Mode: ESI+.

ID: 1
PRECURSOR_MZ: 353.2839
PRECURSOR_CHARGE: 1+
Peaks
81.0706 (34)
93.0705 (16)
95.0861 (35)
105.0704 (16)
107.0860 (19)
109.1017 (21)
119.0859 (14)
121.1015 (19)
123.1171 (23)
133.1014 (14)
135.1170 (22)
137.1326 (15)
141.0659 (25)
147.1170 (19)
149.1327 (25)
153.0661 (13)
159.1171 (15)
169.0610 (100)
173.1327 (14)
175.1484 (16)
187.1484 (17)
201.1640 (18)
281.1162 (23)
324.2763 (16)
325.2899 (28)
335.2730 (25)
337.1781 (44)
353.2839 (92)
Low-mass fragments fit 173.1327 C13H17+, 159.1171 C12H15+, 153.0661 C7H9N2O2+, 149.1327 C11H17+, 147.1170 C11H15+, 141.0659 C6H9N2O2+, 137.1326 C10H17+, 135.1170 C10H15+, 133.1014 C10H13+, 123.1171 C9H15+, 121.1015 C9H13+, 119.0859 C9H11+, 109.1017 C8H13+, 107.0860 C8H11+, 105.0704 C8H9+, 95.0861 C7H11+, 93.0705 C7H9+. No formula scored well. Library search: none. Elutes at 48.5 min.

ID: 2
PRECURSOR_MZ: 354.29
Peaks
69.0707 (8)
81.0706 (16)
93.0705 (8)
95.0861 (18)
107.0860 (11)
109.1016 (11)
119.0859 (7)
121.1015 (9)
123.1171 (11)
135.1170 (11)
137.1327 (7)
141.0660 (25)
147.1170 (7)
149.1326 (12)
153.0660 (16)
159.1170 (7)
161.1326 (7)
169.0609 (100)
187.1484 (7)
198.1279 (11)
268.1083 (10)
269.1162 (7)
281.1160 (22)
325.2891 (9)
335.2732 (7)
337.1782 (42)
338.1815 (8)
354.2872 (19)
Low-mass fragments fit 161.1326 C12H17+, 159.1170 C12H15+, 153.0660 C7H9N2O2+, 149.1326 C11H17+, 147.1170 C11H15+, 141.0660 C6H9N2O2+, 137.1327 C10H17+, 135.1170 C10H15+, 123.1171 C9H15+, 121.1015 C9H13+, 119.0859 C9H11+, 109.1016 C8H13+, 107.0860 C8H11+, 95.0861 C7H11+, 93.0705 C7H9+. No formula scored well. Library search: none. Elutes at 48.6 min.

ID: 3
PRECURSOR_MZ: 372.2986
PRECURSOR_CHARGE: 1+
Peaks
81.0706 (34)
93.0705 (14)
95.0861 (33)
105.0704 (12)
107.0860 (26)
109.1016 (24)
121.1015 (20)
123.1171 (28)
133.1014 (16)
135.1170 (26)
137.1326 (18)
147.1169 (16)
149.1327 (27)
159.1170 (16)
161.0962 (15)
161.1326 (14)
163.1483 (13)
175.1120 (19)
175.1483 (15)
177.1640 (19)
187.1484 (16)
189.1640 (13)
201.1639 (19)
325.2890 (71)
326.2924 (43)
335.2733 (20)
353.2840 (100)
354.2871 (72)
Low-mass fragments fit 163.1483 C12H19+, 161.1326 C12H17+, 159.1170 C12H15+, 149.1327 C11H17+, 147.1169 C11H15+, 137.1326 C10H17+, 135.1170 C10H15+, 133.1014 C10H13+, 123.1171 C9H15+, 121.1015 C9H13+, 109.1016 C8H13+, 107.0860 C8H11+, 105.0704 C8H9+, 95.0861 C7H11+, 93.0705 C7H9+. No formula scored well. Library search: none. Elutes at 48.7 min.

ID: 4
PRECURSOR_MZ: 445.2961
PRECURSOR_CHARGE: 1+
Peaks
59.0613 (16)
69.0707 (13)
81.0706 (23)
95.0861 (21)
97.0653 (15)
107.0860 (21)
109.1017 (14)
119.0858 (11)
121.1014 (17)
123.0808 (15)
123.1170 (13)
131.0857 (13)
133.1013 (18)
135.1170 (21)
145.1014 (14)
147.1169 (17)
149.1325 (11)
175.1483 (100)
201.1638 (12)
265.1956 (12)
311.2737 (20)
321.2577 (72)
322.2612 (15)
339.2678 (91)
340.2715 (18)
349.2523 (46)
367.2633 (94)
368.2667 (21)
Low-mass fragments fit 149.1325 C11H17+, 147.1169 C11H15+, 145.1014 C11H13+, 135.1170 C10H15+, 133.1013 C10H13+, 131.0857 C10H11+, 123.1170 C9H15+, 123.0808 C8H11O+, 121.1014 C9H13+, 119.0858 C9H11+, 109.1017 C8H13+, 107.0860 C8H11+, 97.0653 C6H9O+, 95.0861 C7H11+. No formula scored well. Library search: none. Elutes at 48.8 min.

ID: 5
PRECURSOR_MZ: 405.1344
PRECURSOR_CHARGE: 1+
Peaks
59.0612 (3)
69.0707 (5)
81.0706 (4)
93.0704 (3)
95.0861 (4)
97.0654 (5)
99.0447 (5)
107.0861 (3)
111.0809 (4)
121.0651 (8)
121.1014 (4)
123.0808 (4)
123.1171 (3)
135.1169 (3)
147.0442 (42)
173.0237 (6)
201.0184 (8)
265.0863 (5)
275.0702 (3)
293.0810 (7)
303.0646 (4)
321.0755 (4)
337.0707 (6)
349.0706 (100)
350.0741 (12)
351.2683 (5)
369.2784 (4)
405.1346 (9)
Low-mass fragments fit 121.0651 C8H9O+, 99.0447 C5H7O2+, 97.0654 C6H9O+. No formula scored well. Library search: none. Elutes at 49.0 min.

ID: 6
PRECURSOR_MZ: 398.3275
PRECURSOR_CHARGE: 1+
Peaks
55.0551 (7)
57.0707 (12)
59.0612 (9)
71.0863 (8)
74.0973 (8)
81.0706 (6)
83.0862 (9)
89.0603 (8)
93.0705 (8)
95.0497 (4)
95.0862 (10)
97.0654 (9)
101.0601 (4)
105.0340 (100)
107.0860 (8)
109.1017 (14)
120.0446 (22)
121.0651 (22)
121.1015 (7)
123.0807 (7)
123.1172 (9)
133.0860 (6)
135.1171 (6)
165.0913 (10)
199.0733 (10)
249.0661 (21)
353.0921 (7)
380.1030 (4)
Low-mass fragments fit 165.0913 C10H13O2+, 135.1171 C10H15+, 133.0860 C6H13O3+, 123.1172 C9H15+, 123.0807 C8H11O+, 121.1015 C9H13+, 121.0651 C8H9O+, 109.1017 C8H13+, 107.0860 C8H11+, 97.0654 C6H9O+, 95.0862 C7H11+, 93.0705 C7H9+, 89.0603 C4H9O2+. No formula scored well. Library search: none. Elutes at 49.1 min.

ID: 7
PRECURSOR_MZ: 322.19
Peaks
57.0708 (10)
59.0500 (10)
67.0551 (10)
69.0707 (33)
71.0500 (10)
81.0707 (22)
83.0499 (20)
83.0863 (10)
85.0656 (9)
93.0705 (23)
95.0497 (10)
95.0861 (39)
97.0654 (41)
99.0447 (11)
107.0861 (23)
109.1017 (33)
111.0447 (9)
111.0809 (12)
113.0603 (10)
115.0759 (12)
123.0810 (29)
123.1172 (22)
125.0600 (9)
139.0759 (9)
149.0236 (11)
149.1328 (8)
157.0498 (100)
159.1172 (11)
Low-mass fragments fit 159.1172 C12H15+, 149.1328 C11H17+, 123.1172 C9H15+, 123.0810 C8H11O+, 115.0759 C6H11O2+, 113.0603 C6H9O2+, 111.0809 C7H11O+, 111.0447 C6H7O2+, 109.1017 C8H13+, 107.0861 C8H11+, 99.0447 C5H7O2+, 97.0654 C6H9O+, 95.0861 C7H11+, 95.0497 C6H7O+, 93.0705 C7H9+. No formula scored well. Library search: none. Elutes at 49.1 min.

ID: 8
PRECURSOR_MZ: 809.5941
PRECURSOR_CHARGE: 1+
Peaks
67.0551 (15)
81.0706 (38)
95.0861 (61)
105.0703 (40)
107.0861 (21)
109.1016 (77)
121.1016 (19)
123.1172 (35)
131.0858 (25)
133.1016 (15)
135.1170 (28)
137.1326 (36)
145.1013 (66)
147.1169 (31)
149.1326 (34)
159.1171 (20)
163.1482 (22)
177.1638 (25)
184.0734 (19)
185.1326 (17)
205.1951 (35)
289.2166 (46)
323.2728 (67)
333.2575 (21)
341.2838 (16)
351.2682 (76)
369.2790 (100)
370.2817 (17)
Low-mass fragments fit 163.1482 C12H19+, 159.1171 C12H15+, 149.1326 C11H17+, 147.1169 C11H15+, 145.1013 C11H13+, 137.1326 C10H17+, 135.1170 C10H15+, 133.1016 C10H13+, 131.0858 C10H11+, 123.1172 C9H15+, 121.1016 C9H13+, 109.1016 C8H13+, 107.0861 C8H11+, 105.0703 C8H9+, 95.0861 C7H11+. No formula scored well. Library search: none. Elutes at 49.3 min.

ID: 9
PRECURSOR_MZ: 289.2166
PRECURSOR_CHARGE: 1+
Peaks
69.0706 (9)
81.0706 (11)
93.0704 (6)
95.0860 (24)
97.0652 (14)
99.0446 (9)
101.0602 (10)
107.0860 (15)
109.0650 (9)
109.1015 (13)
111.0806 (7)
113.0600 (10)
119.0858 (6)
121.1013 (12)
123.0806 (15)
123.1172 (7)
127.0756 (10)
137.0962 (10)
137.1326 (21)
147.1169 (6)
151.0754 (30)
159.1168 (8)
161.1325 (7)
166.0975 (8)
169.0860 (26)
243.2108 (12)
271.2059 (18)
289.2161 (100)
Low-mass fragments fit 161.1325 C12H17+, 159.1168 C12H15+, 147.1169 C11H15+, 137.1326 C10H17+, 137.0962 C9H13O+, 127.0756 C7H11O2+, 123.1172 C9H15+, 123.0806 C8H11O+, 121.1013 C9H13+, 119.0858 C9H11+, 113.0600 C6H9O2+, 111.0806 C7H11O+, 109.1015 C8H13+, 109.0650 C7H9O+, 107.0860 C8H11+, 101.0602 C5H9O2+, 99.0446 C5H7O2+, 97.0652 C6H9O+, 95.0860 C7H11+, 93.0704 C7H9+. No formula scored well. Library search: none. Elutes at 49.3 min.

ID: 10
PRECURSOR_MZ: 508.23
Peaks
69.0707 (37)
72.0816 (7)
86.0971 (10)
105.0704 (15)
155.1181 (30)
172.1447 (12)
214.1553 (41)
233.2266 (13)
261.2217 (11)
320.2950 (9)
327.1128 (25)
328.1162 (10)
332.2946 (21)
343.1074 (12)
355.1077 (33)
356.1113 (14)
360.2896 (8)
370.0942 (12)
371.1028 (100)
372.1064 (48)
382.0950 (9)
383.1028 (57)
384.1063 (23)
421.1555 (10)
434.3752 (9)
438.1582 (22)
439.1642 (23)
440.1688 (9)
Low-mass fragments fit 172.1447 C8H18N3O+, 155.1181 C8H15N2O+, 105.0704 C8H9+. No formula scored well. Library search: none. Elutes at 49.4 min.

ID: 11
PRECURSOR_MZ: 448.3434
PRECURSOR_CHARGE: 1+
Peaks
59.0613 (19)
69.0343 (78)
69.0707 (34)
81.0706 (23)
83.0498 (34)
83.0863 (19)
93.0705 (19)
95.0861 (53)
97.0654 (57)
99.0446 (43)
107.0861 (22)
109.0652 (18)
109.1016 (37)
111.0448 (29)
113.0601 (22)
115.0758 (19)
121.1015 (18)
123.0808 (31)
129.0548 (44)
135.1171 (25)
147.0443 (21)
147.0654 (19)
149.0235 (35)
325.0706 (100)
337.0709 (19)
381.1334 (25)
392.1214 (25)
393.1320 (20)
Low-mass fragments fit 147.0654 C6H11O4+, 135.1171 C10H15+, 129.0548 C6H9O3+, 123.0808 C8H11O+, 121.1015 C9H13+, 115.0758 C6H11O2+, 113.0601 C6H9O2+, 111.0448 C6H7O2+, 109.1016 C8H13+, 109.0652 C7H9O+, 107.0861 C8H11+, 99.0446 C5H7O2+, 97.0654 C6H9O+, 95.0861 C7H11+, 93.0705 C7H9+. No formula scored well. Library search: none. Elutes at 49.5 min.

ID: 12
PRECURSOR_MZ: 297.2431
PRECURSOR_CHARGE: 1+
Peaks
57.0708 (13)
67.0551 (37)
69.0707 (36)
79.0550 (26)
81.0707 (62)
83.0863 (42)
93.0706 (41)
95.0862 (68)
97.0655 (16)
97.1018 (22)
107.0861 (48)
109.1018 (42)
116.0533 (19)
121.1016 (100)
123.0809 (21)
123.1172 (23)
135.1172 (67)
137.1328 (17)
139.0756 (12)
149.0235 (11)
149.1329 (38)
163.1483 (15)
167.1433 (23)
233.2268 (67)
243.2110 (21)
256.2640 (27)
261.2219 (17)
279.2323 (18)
Low-mass fragments fit 167.1433 C11H19O+, 163.1483 C12H19+, 149.1329 C11H17+, 139.0756 C8H11O2+, 137.1328 C10H17+, 135.1172 C10H15+, 123.1172 C9H15+, 123.0809 C8H11O+, 121.1016 C9H13+, 109.1018 C8H13+, 107.0861 C8H11+, 97.1018 C7H13+, 97.0655 C6H9O+, 95.0862 C7H11+. No formula scored well. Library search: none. Elutes at 49.5 min.

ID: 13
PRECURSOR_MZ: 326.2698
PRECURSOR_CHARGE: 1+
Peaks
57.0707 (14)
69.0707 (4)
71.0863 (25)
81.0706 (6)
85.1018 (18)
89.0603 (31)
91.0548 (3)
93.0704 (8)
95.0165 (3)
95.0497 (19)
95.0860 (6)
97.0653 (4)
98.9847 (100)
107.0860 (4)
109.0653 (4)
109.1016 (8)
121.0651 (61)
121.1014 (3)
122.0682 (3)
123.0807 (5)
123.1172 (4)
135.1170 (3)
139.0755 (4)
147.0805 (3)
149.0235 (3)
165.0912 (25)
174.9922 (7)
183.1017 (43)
Low-mass fragments fit 121.0651 C8H9O+, 109.1016 C8H13+, 95.0860 C7H11+, 95.0497 C6H7O+, 93.0704 C7H9+, 89.0603 C4H9O2+. Possible markers: 89.0603 (polyethylene glycol unit). No formula scored well. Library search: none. Elutes at 49.6 min.

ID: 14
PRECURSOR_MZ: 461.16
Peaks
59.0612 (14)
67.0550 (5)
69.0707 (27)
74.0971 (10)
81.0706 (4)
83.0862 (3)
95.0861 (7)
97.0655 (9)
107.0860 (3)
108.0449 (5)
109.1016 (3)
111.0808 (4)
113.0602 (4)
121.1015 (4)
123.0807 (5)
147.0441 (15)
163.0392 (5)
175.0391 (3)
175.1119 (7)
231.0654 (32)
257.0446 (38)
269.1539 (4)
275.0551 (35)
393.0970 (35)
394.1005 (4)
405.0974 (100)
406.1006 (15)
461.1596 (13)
Low-mass fragments fit 123.0807 C8H11O+, 108.0449 C6H6NO+, 95.0861 C7H11+. No formula scored well. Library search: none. Elutes at 49.6 min.

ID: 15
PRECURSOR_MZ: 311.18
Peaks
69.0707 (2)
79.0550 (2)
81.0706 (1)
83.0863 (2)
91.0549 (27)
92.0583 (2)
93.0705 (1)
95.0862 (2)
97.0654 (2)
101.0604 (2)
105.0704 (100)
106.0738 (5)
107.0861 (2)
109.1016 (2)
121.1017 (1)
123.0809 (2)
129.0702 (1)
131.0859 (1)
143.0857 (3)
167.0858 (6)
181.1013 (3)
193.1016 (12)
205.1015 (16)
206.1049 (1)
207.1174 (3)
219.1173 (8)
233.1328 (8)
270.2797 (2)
Low-mass fragments fit 105.0704 C8H9+. No formula scored well. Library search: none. Elutes at 49.7 min.

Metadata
Organism or sample type: Aspergillus terreus
Mass spectrometer: Q Exactive
Study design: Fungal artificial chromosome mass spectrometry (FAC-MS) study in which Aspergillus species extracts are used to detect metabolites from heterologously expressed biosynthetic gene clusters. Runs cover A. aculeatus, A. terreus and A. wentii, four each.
Project: FAC-MS A terreus
